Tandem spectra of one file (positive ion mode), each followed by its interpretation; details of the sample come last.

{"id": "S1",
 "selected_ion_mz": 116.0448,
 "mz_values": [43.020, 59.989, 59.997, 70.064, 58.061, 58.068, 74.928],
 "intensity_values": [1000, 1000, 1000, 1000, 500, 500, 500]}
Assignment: Tentative composition C3H6N3O2+. May be an in-source fragment. Much of the strong signal is not assigned to this ion. RT 3.0 min.

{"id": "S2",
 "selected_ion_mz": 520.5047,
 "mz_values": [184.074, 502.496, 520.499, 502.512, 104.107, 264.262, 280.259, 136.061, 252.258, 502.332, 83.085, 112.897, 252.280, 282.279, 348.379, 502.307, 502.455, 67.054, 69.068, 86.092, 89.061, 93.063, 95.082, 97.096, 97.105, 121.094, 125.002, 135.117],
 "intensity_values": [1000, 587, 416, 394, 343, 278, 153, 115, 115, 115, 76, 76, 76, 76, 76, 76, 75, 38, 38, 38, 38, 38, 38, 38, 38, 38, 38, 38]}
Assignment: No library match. No formula scored well. Losses from the precursor: H2O to 502.496. Fragments with one fitting formula: 104.107 C5H14NO+, 83.085 C6H11+. RT 2.9 min.

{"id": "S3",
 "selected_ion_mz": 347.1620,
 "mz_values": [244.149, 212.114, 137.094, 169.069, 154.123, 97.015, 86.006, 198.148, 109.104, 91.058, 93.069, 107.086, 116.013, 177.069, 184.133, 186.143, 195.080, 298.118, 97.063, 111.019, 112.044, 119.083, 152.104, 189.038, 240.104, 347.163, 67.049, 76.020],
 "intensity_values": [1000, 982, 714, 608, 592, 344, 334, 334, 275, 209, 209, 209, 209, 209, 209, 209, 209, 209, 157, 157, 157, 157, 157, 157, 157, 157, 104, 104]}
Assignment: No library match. No formula scored well. Fragments with one fitting formula: 107.086 C8H11+, 93.069 C7H9+. RT 2.9 min.

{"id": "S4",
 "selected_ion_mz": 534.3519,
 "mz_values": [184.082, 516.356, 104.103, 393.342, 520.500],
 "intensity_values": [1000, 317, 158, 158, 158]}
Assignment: Tentative composition C27H53NO7P+. A better scan would help confirm this. RT 3.0 min.

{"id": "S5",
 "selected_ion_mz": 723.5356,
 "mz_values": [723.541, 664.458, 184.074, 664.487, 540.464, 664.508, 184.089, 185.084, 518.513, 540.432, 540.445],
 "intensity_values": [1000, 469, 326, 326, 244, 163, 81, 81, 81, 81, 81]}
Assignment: Tentative composition C39H77N2NaO6P+. This ion alone may not settle the call. Estimated probability 0.75. RT 2.9 min.

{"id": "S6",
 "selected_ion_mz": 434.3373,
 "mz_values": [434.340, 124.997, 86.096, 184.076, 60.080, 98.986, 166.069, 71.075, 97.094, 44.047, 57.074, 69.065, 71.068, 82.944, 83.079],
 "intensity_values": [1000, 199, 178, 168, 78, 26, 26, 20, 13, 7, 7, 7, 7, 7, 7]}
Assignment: Tentative composition C23H49NO4P+. A better scan would help confirm this. RT 2.9 min.

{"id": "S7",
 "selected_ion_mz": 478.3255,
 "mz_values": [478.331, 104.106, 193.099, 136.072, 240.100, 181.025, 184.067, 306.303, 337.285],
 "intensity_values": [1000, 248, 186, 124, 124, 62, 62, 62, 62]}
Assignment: Ion formula C24H49NO6P+; adduct and structure open. Likely class: Glycerophospholipids. A better scan would help confirm this. Estimated probability 0.97. RT 3.0 min.

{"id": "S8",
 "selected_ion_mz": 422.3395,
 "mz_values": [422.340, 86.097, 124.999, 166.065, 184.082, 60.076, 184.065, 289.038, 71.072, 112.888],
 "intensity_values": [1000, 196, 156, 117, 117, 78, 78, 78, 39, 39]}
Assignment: Fragment formulas: 124.999 C2H6O4P+, 86.097 C5H12N+. Tentative composition C22H49NO4P+. RT 2.9 min.

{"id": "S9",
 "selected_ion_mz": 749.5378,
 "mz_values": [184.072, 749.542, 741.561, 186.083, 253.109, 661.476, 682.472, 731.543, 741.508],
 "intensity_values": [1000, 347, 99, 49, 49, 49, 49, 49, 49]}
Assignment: Tentatively the lipid PS O-33:2 (C39H74NO9P, [M+NH4]+). A better scan would help confirm this. Estimated probability 0.67. RT 2.9 min.

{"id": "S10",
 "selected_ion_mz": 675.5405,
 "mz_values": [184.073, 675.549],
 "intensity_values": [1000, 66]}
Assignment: Ion formula C37H76N2O6P+; adduct and structure open. A better scan would help confirm this. Estimated probability 0.98. RT 3.0 min.

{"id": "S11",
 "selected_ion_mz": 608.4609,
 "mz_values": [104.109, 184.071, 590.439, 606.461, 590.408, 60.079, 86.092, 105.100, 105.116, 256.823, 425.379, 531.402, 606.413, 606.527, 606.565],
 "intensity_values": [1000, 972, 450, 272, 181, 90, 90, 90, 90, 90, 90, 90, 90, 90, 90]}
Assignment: Tentative composition C32H67NO7P+. RT 3.0 min.

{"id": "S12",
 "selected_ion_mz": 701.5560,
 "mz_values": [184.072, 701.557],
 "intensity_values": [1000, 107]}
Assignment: Likely formula C39H77N2O6P ([M+H]+, ion C39H78N2O6P+). A better scan would help confirm this. Estimated probability 0.78. RT 2.9 min.

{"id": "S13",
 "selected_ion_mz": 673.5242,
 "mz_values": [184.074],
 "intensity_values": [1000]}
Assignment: Likely formula C37H73N2O6P ([M+H]+, ion C37H74N2O6P+). Estimated probability 0.72. RT 3.0 min.

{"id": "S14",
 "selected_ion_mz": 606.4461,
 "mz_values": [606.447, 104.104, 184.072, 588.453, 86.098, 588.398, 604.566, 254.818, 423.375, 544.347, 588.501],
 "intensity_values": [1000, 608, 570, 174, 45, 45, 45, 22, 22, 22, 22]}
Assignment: Assigned ions: 184.072 C5H15NO4P+, 86.098 C5H12N+. Ion formula C32H65NO7P+; adduct and structure open. RT 3.0 min.

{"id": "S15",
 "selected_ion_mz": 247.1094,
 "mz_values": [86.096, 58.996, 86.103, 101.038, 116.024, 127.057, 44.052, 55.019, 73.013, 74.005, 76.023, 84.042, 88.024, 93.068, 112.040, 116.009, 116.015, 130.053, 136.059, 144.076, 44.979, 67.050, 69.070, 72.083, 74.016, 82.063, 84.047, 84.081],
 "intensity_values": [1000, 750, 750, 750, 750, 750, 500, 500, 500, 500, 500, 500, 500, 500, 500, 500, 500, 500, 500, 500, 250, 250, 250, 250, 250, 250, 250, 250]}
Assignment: Tentative composition C10H19N2O3S+. This spectrum alone may not be enough to confirm it. Estimated probability 0.74. RT 3.0 min.
Structure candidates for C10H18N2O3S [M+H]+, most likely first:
Methionylproline, CSCCC(N)C(=O)N1CCCC1C(=O)O, p=0.44
something else, p=0.56

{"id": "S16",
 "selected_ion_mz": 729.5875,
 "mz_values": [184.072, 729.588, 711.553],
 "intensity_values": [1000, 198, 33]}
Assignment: Probably SM 36:2;O2, C41H81N2O6P, as [M+H]+. Estimated probability 0.89. RT 2.9 min.

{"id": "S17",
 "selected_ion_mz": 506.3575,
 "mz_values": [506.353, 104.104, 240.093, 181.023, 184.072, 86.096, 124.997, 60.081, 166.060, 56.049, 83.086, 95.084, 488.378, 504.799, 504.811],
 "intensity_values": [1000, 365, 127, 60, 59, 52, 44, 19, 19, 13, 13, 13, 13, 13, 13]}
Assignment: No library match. No formula scored well. Fragments with one fitting formula: 86.096 C5H12N+, 60.081 C3H10N+. RT 3.0 min.

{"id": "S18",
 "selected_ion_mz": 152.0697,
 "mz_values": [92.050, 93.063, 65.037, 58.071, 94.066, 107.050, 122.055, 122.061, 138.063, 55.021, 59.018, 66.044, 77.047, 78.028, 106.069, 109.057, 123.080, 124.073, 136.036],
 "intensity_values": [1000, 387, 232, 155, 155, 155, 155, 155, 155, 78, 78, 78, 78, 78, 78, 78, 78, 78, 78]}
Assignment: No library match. No formula scored well. Fragments with one fitting formula: 122.061 C7H8NO+, 107.050 C7H7O+, 92.050 C6H6N+. RT 2.9 min.

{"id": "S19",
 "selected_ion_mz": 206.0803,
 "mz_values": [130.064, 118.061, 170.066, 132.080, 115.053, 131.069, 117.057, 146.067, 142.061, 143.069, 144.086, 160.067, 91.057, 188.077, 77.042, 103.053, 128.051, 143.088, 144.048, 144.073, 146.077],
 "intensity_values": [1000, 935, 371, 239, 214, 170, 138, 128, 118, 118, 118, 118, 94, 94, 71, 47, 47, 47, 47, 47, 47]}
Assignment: Ion formula C11H12NO3+; adduct and structure open. A better scan would help confirm this. Much of the strong signal is not assigned to this ion. RT 3.0 min.

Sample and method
Species: Homo sapiens
Instrument: ABI Sciex 6600 TripleTOF
Material: Cultured cells
Strain: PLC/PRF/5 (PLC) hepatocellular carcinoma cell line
Genotype: wild type
This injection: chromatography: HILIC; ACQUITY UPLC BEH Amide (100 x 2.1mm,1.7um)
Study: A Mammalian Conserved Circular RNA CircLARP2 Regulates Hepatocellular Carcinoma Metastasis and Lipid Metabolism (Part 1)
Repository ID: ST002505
